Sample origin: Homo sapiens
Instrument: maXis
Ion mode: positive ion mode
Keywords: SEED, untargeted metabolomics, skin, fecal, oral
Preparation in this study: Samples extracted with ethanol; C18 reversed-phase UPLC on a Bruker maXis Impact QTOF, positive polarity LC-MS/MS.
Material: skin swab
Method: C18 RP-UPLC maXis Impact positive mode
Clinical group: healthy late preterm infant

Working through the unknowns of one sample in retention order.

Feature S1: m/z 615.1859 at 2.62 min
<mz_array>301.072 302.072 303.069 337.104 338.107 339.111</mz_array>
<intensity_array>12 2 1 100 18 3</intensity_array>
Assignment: Tentative composition C26H40NaO11S2+. This ion alone may not settle the call.

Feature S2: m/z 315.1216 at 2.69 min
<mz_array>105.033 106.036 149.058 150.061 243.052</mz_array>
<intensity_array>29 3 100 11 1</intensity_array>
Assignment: Likely Diethylene glycol dibenzoate, O=C(OCCOCCOC(=O)c1ccccc1)c1ccccc1 (C18H18O5, [M+H]+). This scan alone may not settle the call.
Peak formulas, by exact mass: 149.058: C9H9O2+ (piece *CCOC(=O)c1ccccc1) | 105.033: C7H5O+ benzoyl
Ranked candidates for C18H18O5 [M+H]+: Diethylene glycol dibenzoate, O=C(OCCOCCOC(=O)c1ccccc1)c1ccccc1, p=75% | something else, p=25%

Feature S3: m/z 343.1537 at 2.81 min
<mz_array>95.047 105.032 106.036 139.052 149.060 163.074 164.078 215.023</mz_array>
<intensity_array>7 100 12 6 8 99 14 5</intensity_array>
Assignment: [M+H]+ of C20H22O5; best candidate, uncertain: Di(propylene glycol) dibenzoate, CC(COCC(C)OC(=O)c1ccccc1)OC(=O)c1ccccc1. Class: Benzene and substituted derivatives.
Peak formulas, by exact mass: 163.074: C10H11O2+ | 149.060: C9H9O2+ | 105.032: C7H5O+
Ranked candidates for C20H22O5 [M+H]+: Di(propylene glycol) dibenzoate, CC(COCC(C)OC(=O)c1ccccc1)OC(=O)c1ccccc1, p=60% | 2-(2-benzoyloxypropoxy)propyl benzoate, CC(COC(=O)c1ccccc1)OCC(C)OC(=O)c1ccccc1, p=11% | 3-(3-benzoyloxypropoxy)propyl benzoate, O=C(OCCCOCCCOC(=O)c1ccccc1)c1ccccc1, p=10% | 2-(1-benzoyloxypropan-2-yloxy)propyl benzoate, CC(COC(=O)c1ccccc1)OC(C)COC(=O)c1ccccc1, p=9% | something else, p=10%

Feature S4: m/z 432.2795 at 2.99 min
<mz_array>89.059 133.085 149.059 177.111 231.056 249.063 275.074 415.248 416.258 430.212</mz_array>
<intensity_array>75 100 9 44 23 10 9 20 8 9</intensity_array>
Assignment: Likely Nonaethylene glycol, OCCOCCOCCOCCOCCOCCOCCOCCOCCO (C18H38O10, [M+NH4]+). Class: Organooxygen compounds.
Peak formulas, by exact mass: 177.111: C8H17O4+ (piece *CCOCCOCCOCCO) | 149.059: C9H9O2+ | 133.085: C6H13O3+ (piece *CCOCCOCCO) | 89.059: C4H9O2+ (piece *CCOCCO)
Ranked candidates for C18H38O10 [M+NH4]+: Nonaethylene glycol, OCCOCCOCCOCCOCCOCCOCCOCCOCCO, p=85% | something else, p=15%

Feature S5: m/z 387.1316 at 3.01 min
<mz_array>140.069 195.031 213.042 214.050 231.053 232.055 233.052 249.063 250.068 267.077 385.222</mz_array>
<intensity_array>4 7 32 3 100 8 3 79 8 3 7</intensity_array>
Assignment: Formula candidates: C18H19N4O6+ 0.13.

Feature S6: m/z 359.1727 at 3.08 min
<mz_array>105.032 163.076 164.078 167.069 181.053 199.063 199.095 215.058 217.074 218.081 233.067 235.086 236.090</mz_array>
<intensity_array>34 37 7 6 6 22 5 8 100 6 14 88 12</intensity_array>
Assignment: Formula candidates: C18H23N4O4+ 0.33.

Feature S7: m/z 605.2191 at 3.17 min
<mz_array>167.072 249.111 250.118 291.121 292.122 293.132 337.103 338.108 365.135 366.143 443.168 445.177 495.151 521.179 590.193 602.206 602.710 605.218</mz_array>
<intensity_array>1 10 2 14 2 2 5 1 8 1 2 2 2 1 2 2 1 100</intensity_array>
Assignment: [M+Na]+ of C28H38O13; probably Lyoniresinol 9'-glucoside, COc1cc(C2c3c(cc(OC)c(O)c3OC)CC(CO)C2COC2OC(CO)C(O)C(O)C2O)cc(OC)c1O or a near isomer. Class: Lignan glycosides.
Peak formulas, by exact mass: 605.218: precursor | 445.177: C20H29O11+ | 443.168: C22H28NaO8+ | 365.135: C20H22NaO5+ | 337.103: C18H18NaO5+ | 167.072: C9H11O3+
Ranked candidates for C28H38O13 [M+Na]+: Lyoniresinol 9'-glucoside, COc1cc(C2c3c(cc(OC)c(O)c3OC)CC(CO)C2COC2OC(CO)C(O)C(O)C2O)cc(OC)c1O, p=71% | Lyoniresinol 9-glucoside, COc1cc(C2c3c(cc(OC)c(O)c3OC)CC(COC3OC(CO)C(O)C(O)C3O)C2CO)cc(OC)c1O, p=3% | something else, p=26%

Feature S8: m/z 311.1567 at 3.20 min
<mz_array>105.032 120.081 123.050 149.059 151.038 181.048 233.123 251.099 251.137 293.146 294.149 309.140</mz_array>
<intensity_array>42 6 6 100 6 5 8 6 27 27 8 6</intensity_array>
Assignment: The ion is C15H23N2O5+. This scan alone may not settle the call.
Peak formulas, by exact mass: 251.137: C13H19N2O3+ | 181.048: C9H9O4+ | 151.038: C8H7O3+ | 149.059: C9H9O2+ | 120.081: C8H10N+ | 105.032: C7H5O+

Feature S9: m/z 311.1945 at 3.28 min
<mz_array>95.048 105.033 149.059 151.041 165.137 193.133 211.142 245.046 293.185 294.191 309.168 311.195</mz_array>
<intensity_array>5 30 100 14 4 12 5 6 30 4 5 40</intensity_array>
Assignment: Ion C16H27N2O4+, likely [M+H]+ of C16H26N2O4; structure open.
Peak formulas, by exact mass: 311.195: precursor | 293.185: C16H25N2O3+ | 193.133: C11H17N2O+ | 149.059: C9H9O2+ | 105.033: C7H5O+ | 95.048: C6H7O+

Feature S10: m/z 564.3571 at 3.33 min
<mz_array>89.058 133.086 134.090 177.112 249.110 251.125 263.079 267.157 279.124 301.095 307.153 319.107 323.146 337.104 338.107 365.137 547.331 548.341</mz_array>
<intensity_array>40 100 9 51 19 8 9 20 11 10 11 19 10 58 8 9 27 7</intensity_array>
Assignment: Likely dodecaethylene glycol, OCCOCCOCCOCCOCCOCCOCCOCCOCCOCCOCCOCCO (C24H50O13, [M+NH4]+). Class: Organooxygen compounds.
Peak formulas, by exact mass: 547.331: C24H51O13+ | 307.153: C17H23O5+ | 279.124: C15H19O5+ | 267.157: C15H23O4+ | 249.110: C14H17O4+ | 177.112: C8H17O4+ (piece *CCOCCOCCOCCO) | 133.086: C6H13O3+ (piece *CCOCCOCCO) | 89.058: C4H9O2+ (piece *CCOCCO)
Ranked candidates for C24H50O13 [M+NH4]+: dodecaethylene glycol, OCCOCCOCCOCCOCCOCCOCCOCCOCCOCCOCCOCCO, p=83% | something else, p=17%

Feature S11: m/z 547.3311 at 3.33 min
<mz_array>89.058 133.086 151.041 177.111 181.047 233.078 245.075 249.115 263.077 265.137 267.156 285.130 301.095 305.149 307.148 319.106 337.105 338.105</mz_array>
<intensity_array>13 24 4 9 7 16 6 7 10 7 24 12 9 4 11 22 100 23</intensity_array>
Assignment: The ion is C24H51O13+. Some main peaks are unassigned, so the spectrum may be mixed.

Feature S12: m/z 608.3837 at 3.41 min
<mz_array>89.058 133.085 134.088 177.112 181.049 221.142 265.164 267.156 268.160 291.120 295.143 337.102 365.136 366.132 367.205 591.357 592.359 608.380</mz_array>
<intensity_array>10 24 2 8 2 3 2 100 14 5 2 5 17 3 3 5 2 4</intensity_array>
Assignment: Tentative composition C26H58NO14+. Some main peaks are unassigned, so the spectrum may be mixed.

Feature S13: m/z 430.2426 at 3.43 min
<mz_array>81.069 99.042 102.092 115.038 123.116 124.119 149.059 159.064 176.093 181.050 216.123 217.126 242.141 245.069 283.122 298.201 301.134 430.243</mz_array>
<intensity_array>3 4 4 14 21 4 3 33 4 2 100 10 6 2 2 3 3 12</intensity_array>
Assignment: Likely COC(=O)CCC(=O)OCCN1C(C)(C)CC(OC(=O)CCC(=O)OC)CC1(C)C (C21H35NO8, [M+H]+). Class: Carboxylic acids and derivatives.
Peak formulas, by exact mass: 430.243: precursor | 242.141: C12H20NO4+ | 216.123: C10H18NO4+ | 159.064: C7H11O4+ (piece *CCOC(=O)CCC(=O)OC) | 123.116: C9H15+ | 115.038: C5H7O3+ (piece *C(=O)CCC(=O)OC) | 102.092: C5H12NO+
Ranked candidates for C21H35NO8 [M+H]+: COC(=O)CCC(=O)OCCN1C(C)(C)CC(OC(=O)CCC(=O)OC)CC1(C)C, p=78% | something else, p=22%

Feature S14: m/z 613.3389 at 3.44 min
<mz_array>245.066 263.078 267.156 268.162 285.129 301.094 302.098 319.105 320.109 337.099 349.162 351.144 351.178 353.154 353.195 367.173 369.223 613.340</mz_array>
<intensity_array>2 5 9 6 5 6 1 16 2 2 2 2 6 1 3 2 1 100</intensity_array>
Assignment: Likely HO-PEG13-OH, OCCOCCOCCOCCOCCOCCOCCOCCOCCOCCOCCOCCOCCO (C26H54O14, [M+Na]+). This ion alone may not settle the call.
Peak formulas, by exact mass: 613.340: precursor | 319.105: C13H19O9+ | 301.094: C13H17O8+ | 263.078: C10H15O8+

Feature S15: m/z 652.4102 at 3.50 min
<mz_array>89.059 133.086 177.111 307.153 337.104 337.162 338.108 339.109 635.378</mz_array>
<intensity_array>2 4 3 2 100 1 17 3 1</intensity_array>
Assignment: Tentative composition C28H62NO15+. This scan alone may not settle the call.
